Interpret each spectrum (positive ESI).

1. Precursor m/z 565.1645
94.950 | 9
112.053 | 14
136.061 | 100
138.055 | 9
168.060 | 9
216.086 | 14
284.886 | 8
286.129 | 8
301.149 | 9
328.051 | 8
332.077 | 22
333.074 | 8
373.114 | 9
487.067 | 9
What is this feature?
Ion formula probably C20H26N10O8P+. Class: Purine nucleotides. Confidence 0.57. It comes off at 143 s.
Candidates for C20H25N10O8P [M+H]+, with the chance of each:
- dApdA, Nc1ncnc2c1ncn2C1CC(O)C(COP(=O)(O)OC2CC(n3cnc4c(N)ncnc43)OC2CO)O1 (0.16)
- Nc1ncnc2c1ncn2C1CC(O)C(COP(=O)(O)OCC2OC(n3cnc4c(N)ncnc43)CC2O)O1 (0.06)
- Nc1ncnc2c1ncn2C1CC(O)C(COP(=O)(O)OC2CC(CO)OC2n2cnc3c(N)ncnc32)O1 (0.05)
- Cc1cn(C2CC(N=[N+]=[N-])C(COP(=O)(O)OCC3CCC(n4cnc5c(N)ncnc54)O3)O2)c(=O)[nH]c1=O (0.05)
- none of these (0.68)

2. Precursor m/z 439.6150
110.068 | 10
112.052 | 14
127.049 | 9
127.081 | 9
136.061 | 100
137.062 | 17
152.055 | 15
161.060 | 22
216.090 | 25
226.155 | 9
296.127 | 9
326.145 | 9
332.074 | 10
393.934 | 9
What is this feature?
Small ions: 127.049 C5H7N2O2+. It comes off at 151 s.

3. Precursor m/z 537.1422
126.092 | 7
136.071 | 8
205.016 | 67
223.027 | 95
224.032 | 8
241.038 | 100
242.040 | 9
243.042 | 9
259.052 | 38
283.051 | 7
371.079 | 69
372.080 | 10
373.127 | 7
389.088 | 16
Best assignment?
Small ions: 126.092 C7H12NO+. It comes off at 173 s.

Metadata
Study organism: Pseudomonas aeruginosa group
Instrument: maXis
Material: sputum culture in artificial CF medium
Setting: pH 6
Health: cystic fibrosis
Study: WinCF pH Experiments
